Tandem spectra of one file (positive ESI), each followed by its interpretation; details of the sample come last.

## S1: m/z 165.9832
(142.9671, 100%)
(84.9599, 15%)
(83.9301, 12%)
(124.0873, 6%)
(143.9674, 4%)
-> Reads as inorganic or metal-containing ion. Retention 12 s.

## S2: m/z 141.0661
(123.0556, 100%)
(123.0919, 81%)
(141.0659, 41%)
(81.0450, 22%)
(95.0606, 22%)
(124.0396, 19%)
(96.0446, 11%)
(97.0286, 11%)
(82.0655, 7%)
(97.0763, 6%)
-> [M+H]+ of C6H8N2O2; best candidate, uncertain: imidazole propionate, O=C(O)CCc1c[nH]cn1. Retention 19 s.
Structure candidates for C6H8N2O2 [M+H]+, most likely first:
- imidazole propionate, O=C(O)CCc1c[nH]cn1 0.68
- 2-(2-methylimidazol-2-yl)acetic acid, CC1(CC(=O)O)N=CC=N1 0.16
- 2-(1,2-dihydropyrazin-2-yl)acetic acid, O=C(O)CC1C=NC=CN1 0.08
- 2-(1,2-dihydropyrimidin-2-yl)acetic acid, O=C(O)CC1N=CC=CN1 0.05
- not listed 0.03
Annotated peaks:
- 141.0659 C6H9N2O2+ (precursor)
- 124.0396 C6H6NO2+ (NH3 lost)
- 123.0556 C6H7N2O+ (H2O lost)
- 97.0763 C5H9N2+ (CO2 lost)
- 97.0286 C5H5O2+ (CH4N2 lost)
- 96.0446 C5H6NO+ (CH3NO lost)
- 95.0606 C5H7N2+ (CH2O2 lost)
- 82.0655 C5H8N+ (CHNO2 lost)
- 81.0450 C4H5N2+ (C2H4O2 lost)

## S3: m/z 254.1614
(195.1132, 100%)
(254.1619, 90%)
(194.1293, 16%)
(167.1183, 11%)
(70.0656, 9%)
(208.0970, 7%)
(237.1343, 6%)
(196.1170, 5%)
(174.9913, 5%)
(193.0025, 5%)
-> [M+H]+ of C11H19N5O2; a weak lead is Verpacamide A, NC(N)=NCCCC1NC(=O)C2CCCN2C1=O or something close to it. Class: Carboxylic acids and derivatives. Retention 24 s.
Structure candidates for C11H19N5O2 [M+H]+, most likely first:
- Verpacamide A, NC(N)=NCCCC1NC(=O)C2CCCN2C1=O 0.57
- not listed 0.43
Annotated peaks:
- 254.1619 C11H20N5O2+ (precursor)
- 237.1343 C11H17N4O2+ (NH3 lost)
- 195.1132 C10H15N2O2+ (CH5N3 lost)
- 194.1293 C10H16N3O+ (CH4N2O lost)
- 167.1183 C9H15N2O+ (C2H5N3O lost)
- 70.0656 C4H8N+

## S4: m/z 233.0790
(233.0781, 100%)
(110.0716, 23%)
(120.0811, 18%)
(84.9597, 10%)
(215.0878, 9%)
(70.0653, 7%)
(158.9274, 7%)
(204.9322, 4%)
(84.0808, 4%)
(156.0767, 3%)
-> Low-mass fragments fit 156.0767 C6H10N3O2+, 110.0716 C5H8N3+, 84.0808 C5H10N+, 70.0653 C4H8N+. Formula: undetermined. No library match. Retention 31 s.

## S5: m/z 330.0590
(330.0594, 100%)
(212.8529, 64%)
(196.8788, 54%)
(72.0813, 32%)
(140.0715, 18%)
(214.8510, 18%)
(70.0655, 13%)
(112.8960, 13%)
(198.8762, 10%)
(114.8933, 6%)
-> Reads as inorganic or metal-containing ion. Retention 17 s.

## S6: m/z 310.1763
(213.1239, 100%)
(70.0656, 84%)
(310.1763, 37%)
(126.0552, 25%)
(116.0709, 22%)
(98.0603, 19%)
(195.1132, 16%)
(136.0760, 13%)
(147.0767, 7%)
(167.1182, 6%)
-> [M+H]+ of C15H23N3O4; probably Pro-Pro-Pro, O=C(O)C1CCCN1C(=O)C1CCCN1C(=O)C1CCCN1 or a near isomer. Class: Polypeptides. Retention 23 s.
Structure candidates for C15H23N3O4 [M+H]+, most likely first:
- Pro-Pro-Pro, O=C(O)C1CCCN1C(=O)C1CCCN1C(=O)C1CCCN1 0.78
- not listed 0.22
Annotated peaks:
- 310.1763 C15H24N3O4+ (precursor)
- 213.1239 C10H17N2O3+ (C5H7NO lost)
- 195.1132 C10H15N2O2+
- 167.1182 C9H15N2O+
- 147.0767 C5H11N2O3+
- 136.0760 C8H10NO+
- 126.0552 C6H8NO2+
- 116.0709 C5H10NO2+
- 98.0603 C5H8NO+
- 70.0656 C4H8N+

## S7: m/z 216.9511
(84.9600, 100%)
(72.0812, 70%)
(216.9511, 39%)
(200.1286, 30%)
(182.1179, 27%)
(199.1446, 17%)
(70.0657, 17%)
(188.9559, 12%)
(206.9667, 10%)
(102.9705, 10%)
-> Reads as inorganic or metal-containing ion. This scan alone may not settle the call. Retention 13 s.

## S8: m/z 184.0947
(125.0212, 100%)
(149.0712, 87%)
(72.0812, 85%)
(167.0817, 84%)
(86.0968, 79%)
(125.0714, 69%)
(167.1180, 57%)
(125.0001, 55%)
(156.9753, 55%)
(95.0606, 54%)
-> Ion formula C7H15NNaO3+; adduct and structure open. This scan alone may not settle the call. Retention 15 s.

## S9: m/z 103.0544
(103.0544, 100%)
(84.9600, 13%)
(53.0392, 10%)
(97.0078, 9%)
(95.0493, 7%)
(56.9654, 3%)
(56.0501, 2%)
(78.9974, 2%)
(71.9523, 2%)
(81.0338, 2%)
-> Ion formula C8H7+; adduct and structure open. This scan alone may not settle the call. Retention 30 s.

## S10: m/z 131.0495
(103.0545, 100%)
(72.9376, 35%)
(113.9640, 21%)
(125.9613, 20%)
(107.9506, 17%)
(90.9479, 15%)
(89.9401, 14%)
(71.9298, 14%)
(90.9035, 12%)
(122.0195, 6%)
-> Ion formula C9H7O+; adduct and structure open. Much of the strong signal is not assigned to this ion. Retention 31 s.

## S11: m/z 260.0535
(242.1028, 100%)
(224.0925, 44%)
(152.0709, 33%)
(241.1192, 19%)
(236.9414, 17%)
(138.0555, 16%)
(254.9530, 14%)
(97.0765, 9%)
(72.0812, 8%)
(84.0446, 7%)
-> Ion formula C6H15NO8P+; adduct and structure open. This scan alone may not settle the call. Much of the strong signal is not assigned to this ion. Retention 18 s.

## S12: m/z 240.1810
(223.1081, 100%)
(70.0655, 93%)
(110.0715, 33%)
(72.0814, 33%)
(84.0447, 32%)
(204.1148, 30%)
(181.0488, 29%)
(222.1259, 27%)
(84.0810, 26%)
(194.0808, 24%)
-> Best ion formula, uncertain: C10H26NO5+. This scan alone may not settle the call. Retention 33 s.

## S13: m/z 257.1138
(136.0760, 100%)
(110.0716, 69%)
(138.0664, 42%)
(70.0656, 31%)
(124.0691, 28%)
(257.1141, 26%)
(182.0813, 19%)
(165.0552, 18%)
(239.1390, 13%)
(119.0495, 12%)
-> Best ion formula, uncertain: C11H17N2O5+. Class: Carboxylic acids and derivatives. Retention 25 s.
Structure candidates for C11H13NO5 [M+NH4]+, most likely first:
- O=C(CO)NC(Cc1ccc(O)cc1)C(=O)O 0.26
- not listed 0.74
Annotated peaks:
- 257.1141 C11H17N2O5+ (precursor)
- 182.0813 C9H12NO3+ (C2H5NO2 lost)
- 165.0552 C9H9O3+ (C2H8N2O2 lost)
- 136.0760 C8H10NO+
- 119.0495 C8H7O+
- 70.0656 C4H8N+

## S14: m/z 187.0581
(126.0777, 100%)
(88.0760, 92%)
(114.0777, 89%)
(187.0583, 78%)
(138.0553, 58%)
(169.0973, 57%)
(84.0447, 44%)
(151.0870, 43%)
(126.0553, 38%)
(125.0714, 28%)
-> Low-mass fragments fit 84.0447 C4H6NO+. Formula: undetermined. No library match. Retention 19 s.

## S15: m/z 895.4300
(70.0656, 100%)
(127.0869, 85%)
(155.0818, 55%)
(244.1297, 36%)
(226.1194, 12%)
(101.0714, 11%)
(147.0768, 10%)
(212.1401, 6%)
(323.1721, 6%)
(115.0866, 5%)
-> Best ion formula, uncertain: C37H59N12O14+. Retention 26 s.
Annotated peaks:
- 323.1721 C15H23N4O4+
- 244.1297 C10H18N3O4+
- 226.1194 C10H16N3O3+
- 212.1401 C10H18N3O2+
- 155.0818 C7H11N2O2+
- 147.0768 C5H11N2O3+
- 127.0869 C6H11N2O+
- 115.0866 C5H11N2O+
- 101.0714 C4H9N2O+
- 70.0656 C4H8N+

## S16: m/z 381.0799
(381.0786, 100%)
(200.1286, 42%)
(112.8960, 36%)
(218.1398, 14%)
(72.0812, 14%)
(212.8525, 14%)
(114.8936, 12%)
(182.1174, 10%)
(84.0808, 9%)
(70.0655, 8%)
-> Reads as inorganic or metal-containing ion. This scan alone may not settle the call. Retention 16 s.

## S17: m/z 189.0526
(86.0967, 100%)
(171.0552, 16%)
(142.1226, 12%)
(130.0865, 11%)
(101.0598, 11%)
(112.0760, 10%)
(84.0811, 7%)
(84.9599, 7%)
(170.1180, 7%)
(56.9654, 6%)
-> Low-mass fragments fit 112.0760 C6H10NO+, 101.0598 C5H9O2+, 84.0811 C5H10N+. Formula: undetermined. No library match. Retention 24 s.

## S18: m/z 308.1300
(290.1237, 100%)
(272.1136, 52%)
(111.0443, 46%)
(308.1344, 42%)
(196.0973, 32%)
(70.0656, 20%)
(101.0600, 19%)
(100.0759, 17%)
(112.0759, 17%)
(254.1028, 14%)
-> Low-mass fragments fit 112.0759 C6H10NO+, 111.0443 C6H7O2+, 101.0600 C5H9O2+, 100.0759 C5H10NO+, 70.0656 C4H8N+. Formula: undetermined. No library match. Retention 22 s.

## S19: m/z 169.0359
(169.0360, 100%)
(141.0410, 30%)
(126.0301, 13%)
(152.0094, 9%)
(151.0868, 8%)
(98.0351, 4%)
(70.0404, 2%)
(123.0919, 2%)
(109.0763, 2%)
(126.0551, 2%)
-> Likely Uric acid, O=c1[nH]c(=O)c2[nH]c(O)nc2[nH]1 (C5H4N4O3, [M+H]+). Class: Imidazopyrimidines. Retention 20 s.
Structure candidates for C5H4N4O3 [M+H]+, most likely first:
- Uric acid, O=c1[nH]c(=O)c2[nH]c(O)nc2[nH]1 0.87
- 2,4-dihydro-1H-pyrazolo[4,3-d]pyrimidine-3,5,7-trione, O=c1[nH]c(=O)c2[nH][nH]c(=O)c2[nH]1 0.04
- not listed 0.09
Annotated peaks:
- 169.0360 C5H5N4O3+ (precursor)
- 141.0410 C4H5N4O2+ (CO lost)
- 126.0301 C4H4N3O2+ (HNCO lost)
- 98.0351 C3H4N3O+ (C2HNO2 lost)

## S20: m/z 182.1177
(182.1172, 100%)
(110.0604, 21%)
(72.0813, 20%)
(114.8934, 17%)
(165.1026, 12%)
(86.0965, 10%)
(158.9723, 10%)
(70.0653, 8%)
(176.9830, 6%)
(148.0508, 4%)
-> Best ion formula, uncertain: C10H16NO2+. Possibly formed in the source. Retention 14 s.
Annotated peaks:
- 182.1172 C10H16NO2+ (precursor)
- 110.0604 C6H8NO+ (C4H8O lost)
- 86.0965 C5H12N+ (C5H4O2 lost)
- 72.0813 C4H10N+
- 70.0653 C4H8N+

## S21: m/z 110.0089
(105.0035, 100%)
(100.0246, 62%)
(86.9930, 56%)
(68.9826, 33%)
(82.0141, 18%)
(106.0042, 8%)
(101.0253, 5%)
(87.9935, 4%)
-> Probably not a sample metabolite as such: magnesium adduct ion, MgC3H4NO2+. Retention 12 s.

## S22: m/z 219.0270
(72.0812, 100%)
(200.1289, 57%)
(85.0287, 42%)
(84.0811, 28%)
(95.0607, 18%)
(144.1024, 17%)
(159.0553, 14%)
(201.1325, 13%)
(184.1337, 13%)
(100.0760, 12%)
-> Low-mass fragments fit 85.0287 C4H5O2+. Formula: undetermined. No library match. Retention 17 s.

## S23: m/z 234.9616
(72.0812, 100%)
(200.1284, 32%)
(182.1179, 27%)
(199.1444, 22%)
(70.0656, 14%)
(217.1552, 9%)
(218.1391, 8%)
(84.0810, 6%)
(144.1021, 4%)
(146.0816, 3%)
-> Reads as inorganic or metal-containing ion. This scan alone may not settle the call. Retention 13 s.

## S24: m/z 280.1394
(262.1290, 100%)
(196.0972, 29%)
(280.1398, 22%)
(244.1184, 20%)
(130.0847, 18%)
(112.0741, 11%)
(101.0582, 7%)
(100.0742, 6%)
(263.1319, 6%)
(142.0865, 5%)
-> Ion C11H22NO7+, likely [M+H]+ of C11H21NO7; structure open. This scan alone may not settle the call. Retention 18 s.
Annotated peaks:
- 280.1398 C11H22NO7+ (precursor)
- 262.1290 C11H20NO6+ (H2O lost)
- 244.1184 C11H18NO5+ (2 H2O lost)
- 196.0972 C10H14NO3+ (CH8O4 lost)
- 142.0865 C7H12NO2+

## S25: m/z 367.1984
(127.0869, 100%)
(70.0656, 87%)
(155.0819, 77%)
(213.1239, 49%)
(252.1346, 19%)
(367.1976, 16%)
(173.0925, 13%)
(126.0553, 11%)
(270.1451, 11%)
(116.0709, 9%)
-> [M+H]+ of C17H26N4O5; a weak lead is NCC(=O)N1CCCC1C(=O)N1CCCC1C(=O)N1CCCC1C(=O)O or something close to it. Class: Polypeptides. Retention 23 s.
Structure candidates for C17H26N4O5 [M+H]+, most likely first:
- NCC(=O)N1CCCC1C(=O)N1CCCC1C(=O)N1CCCC1C(=O)O 0.65
- not listed 0.35
Annotated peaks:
- 367.1976 C17H27N4O5+ (precursor)
- 270.1451 C12H20N3O4+ (C5H7NO lost)
- 252.1346 C12H18N3O3+
- 213.1239 C10H17N2O3+
- 173.0925 C7H13N2O3+
- 155.0819 C7H11N2O2+
- 127.0869 C6H11N2O+
- 126.0553 C6H8NO2+
- 116.0709 C5H10NO2+
- 70.0656 C4H8N+

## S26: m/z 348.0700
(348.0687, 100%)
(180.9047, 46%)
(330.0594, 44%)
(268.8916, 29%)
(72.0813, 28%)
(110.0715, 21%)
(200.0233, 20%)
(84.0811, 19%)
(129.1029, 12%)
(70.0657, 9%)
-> Mass differences fit H2O to 330.0594. Low-mass fragments fit 129.1029 C6H13N2O+, 110.0715 C5H8N3+, 84.0811 C5H10N+, 72.0813 C4H10N+, 70.0657 C4H8N+. Formula: undetermined. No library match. Retention 19 s.

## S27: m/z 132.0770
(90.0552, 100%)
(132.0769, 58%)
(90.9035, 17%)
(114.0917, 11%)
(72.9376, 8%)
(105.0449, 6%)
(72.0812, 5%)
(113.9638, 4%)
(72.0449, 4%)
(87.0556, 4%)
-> Likely Creatine, CN(CC(=O)O)C(=N)N (C4H9N3O2, [M+H]+). Class: Carboxylic acids and derivatives. Retention 19 s.
Structure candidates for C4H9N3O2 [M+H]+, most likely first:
- Creatine, CN(CC(=O)O)C(=N)N 0.70
- 2-carbamimidamidopropanoic acid, CC(NC(=N)N)C(=O)O 0.04
- not listed 0.26
Annotated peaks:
- 132.0769 C4H10N3O2+ (precursor)
- 90.0552 C3H8NO2+ (CH2N2 lost)

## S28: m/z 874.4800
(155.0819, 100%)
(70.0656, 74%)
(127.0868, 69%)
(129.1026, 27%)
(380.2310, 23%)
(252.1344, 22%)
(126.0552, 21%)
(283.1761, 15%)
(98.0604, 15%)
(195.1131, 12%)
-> Ion C40H64N11O11+, likely [M+H]+ of C40H63N11O11; structure open. Class: Polypeptides. Retention 28 s.
Structure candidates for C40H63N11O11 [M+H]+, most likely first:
- NCCCCC(NC(=O)CNC(=O)C1CCCN1C(=O)C1CCCN1C(=O)C1CCCN1C(=O)C1CCCN1C(=O)CN)C(=O)N1CCCC1C(=O)NC(CCC(N)=O)C(=O)O (in silico) 0.14
- not listed 0.86
Annotated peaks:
- 283.1761 C12H27O7+
- 252.1344 C12H18N3O3+
- 195.1131 C10H15N2O2+
- 155.0819 C7H11N2O2+
- 129.1026 C6H13N2O+
- 127.0868 C6H11N2O+
- 126.0552 C6H8NO2+
- 98.0604 C5H8NO+
- 70.0656 C4H8N+

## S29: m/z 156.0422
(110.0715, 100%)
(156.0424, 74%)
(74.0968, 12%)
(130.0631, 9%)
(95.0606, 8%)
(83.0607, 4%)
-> Reads as inorganic or metal-containing ion. This scan alone may not settle the call. Retention 13 s.

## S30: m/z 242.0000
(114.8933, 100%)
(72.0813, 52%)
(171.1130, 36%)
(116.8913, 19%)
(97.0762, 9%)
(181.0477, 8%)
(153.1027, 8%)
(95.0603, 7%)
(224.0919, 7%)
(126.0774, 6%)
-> Reads as inorganic or metal-containing ion. This scan alone may not settle the call. Retention 14 s.

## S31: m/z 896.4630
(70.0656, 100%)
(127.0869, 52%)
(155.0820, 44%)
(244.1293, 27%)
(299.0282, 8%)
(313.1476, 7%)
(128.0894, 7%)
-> Ion C40H63N11NaO11+, likely [M+Na]+ of C40H63N11O11; structure open. Class: Polypeptides. This ion alone may not settle the call. Retention 30 s.
Annotated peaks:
- 313.1476 C8H21N6O7+
- 155.0820 C7H11N2O2+
- 127.0869 C6H11N2O+
- 70.0656 C4H8N+

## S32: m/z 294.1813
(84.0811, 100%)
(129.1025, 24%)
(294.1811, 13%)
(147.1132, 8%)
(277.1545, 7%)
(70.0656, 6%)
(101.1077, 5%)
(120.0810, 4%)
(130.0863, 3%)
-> [M+H]+ of C15H23N3O3; a weak lead is Lysylphenylalanine, NCCCCC(N)C(=O)NC(Cc1ccccc1)C(=O)O or something close to it. Class: Carboxylic acids and derivatives. Retention 27 s.
Structure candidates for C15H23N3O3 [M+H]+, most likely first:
- Lysylphenylalanine, NCCCCC(N)C(=O)NC(Cc1ccccc1)C(=O)O 0.58
- phenylalanyllysine, NCCCCC(NC(=O)C(N)Cc1ccccc1)C(=O)O 0.06
- not listed 0.36
Annotated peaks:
- 294.1811 C15H24N3O3+ (precursor)
- 277.1545 C15H21N2O3+ (NH3 lost)
- 147.1132 C6H15N2O2+
- 129.1025 C6H13N2O+
- 120.0810 C8H10N+
- 101.1077 C5H13N2+
- 84.0811 C5H10N+
- 70.0656 C4H8N+

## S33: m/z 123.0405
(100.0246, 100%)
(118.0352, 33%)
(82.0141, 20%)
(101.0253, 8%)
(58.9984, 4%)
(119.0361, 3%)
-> Probably not a sample metabolite as such: magnesium adduct ion, MgC4H7N2O+. Retention 13 s.

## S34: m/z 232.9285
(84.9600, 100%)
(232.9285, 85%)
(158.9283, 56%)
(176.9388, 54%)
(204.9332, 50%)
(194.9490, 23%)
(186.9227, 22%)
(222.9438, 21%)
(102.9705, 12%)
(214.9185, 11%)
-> Reads as inorganic or metal-containing ion. Retention 8 s.

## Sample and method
Source: Homo sapiens
Instrument: Q Exactive
This injection: time: 19:00 h; extract: 80% methanol; material: saliva
Project: SEED - Saliva Dataset
Repository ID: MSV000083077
